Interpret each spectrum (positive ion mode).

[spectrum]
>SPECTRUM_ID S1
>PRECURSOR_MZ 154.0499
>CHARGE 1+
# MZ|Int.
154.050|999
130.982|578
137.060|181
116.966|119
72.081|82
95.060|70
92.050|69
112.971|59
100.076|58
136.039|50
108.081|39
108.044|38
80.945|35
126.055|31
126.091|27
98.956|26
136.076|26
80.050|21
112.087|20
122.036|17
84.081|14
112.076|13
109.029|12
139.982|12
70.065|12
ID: Ion C7H8NO3+, likely [M+H]+ of C7H7NO3; structure open. RT 41 s.

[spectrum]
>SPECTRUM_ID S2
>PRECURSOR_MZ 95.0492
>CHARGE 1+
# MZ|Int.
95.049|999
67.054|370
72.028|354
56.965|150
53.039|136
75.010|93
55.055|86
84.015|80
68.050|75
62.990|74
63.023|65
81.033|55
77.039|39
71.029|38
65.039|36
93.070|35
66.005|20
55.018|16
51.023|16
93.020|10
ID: Losses from the precursor: H2O to 77.039, CO to 67.054, CH4O to 63.023, C2H2O to 53.039. Likely Phenol, Oc1ccccc1 (C6H6O, [M+H]+). RT 34 s.

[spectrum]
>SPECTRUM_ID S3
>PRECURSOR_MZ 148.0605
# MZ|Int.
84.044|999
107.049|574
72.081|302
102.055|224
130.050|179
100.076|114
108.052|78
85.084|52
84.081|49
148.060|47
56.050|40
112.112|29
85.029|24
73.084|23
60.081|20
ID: Losses from the precursor: H2O to 130.050, CH2O2 to 102.055, CH2O2 + H2O to 84.044. Likely glutamic acid, NC(CCC(=O)O)C(=O)O (C5H9NO4, [M+H]+). Likely class: Carboxylic acids and derivatives. (p = 0.81). RT 33 s.
Structure candidates for C5H9NO4 [M+H]+, most likely first: 0.81 glutamic acid, NC(CCC(=O)O)C(=O)O | 0.19 something else

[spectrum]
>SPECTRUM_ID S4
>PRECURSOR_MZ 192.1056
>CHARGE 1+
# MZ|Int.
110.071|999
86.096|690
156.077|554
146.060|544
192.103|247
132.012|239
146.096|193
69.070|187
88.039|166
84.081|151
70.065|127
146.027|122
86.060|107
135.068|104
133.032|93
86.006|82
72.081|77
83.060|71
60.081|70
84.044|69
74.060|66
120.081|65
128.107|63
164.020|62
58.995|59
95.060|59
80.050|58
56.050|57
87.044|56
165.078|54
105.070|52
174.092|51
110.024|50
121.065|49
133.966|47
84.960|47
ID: Fragments with one fitting formula: 88.039 C3H6NO2+, 86.096 C5H12N+, 69.070 C5H9+. No formula scored well. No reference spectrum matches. RT 25 s.

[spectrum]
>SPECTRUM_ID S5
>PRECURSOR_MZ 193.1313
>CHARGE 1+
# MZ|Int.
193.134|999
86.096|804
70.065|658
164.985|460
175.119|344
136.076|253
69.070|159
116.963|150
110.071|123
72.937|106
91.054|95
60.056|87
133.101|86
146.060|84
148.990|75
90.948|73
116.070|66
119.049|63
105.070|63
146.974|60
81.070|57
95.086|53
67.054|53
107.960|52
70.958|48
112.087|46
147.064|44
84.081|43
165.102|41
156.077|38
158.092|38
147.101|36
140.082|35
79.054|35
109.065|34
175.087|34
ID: Fragments with one fitting formula: 86.096 C5H12N+, 70.065 C4H8N+, 69.070 C5H9+. No formula scored well. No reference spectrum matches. RT 36 s.

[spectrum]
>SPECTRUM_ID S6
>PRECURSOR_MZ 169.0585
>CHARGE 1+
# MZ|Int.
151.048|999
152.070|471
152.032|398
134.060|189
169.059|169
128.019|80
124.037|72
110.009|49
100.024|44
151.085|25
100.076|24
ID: Losses from the precursor: NH3 to 152.032, H2O to 151.048. Likely Glutamine, NC(=O)CCC(N)C(=O)O (C5H10N2O3, [M+Na]+). Likely class: Carboxylic acids and derivatives. (p = 0.89). RT 16 s.
Structure candidates for C5H10N2O3 [M+Na]+, most likely first: 0.89 Glutamine, NC(=O)CCC(N)C(=O)O | 0.11 something else

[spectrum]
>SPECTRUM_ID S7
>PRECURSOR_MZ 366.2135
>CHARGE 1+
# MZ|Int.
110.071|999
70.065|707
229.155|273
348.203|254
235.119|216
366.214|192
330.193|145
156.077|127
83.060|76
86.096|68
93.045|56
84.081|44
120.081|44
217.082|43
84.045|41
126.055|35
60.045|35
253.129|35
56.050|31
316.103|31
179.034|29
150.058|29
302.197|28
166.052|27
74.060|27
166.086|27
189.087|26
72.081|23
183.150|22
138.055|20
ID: Losses from the precursor: H2O to 348.203, 2 H2O to 330.193. Ion C17H28N5O4+, likely [M+H]+ of C17H27N5O4; structure open. (p = 0.97). RT 39 s.
Structure candidates for C17H27N5O4 [M+H]+, most likely first: 0.28 CC(C)CC(NC(=O)C1CCCN1C(=O)C(N)Cc1cnc[nH]1)C(=O)O | 0.17 CCC(C)C(NC(=O)C1CCCN1C(=O)C(N)Cc1cnc[nH]1)C(=O)O | 0.55 something else

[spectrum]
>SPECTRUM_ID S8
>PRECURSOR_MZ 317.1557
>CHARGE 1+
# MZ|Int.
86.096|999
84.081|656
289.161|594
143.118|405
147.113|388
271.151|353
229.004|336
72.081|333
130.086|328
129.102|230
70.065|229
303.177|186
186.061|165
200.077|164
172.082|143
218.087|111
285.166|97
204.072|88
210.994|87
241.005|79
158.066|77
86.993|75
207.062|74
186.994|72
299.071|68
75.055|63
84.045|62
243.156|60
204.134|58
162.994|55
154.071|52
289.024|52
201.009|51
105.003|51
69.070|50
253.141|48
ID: Losses from the precursor: CO to 289.161, CH2O2 to 271.151. Fragments with one fitting formula: 147.113 C6H15N2O2+, 86.096 C5H12N+, 84.081 C5H10N+. No formula scored well. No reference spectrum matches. RT 21 s.

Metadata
Sample origin: Mus musculus
MS platform: Q Exactive
Time: 12 days post infection
Material: colon contents
Method: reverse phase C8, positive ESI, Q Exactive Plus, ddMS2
Treatment: uninfected control
Title: Mice GIMap Large-Intestine Positive
Accession: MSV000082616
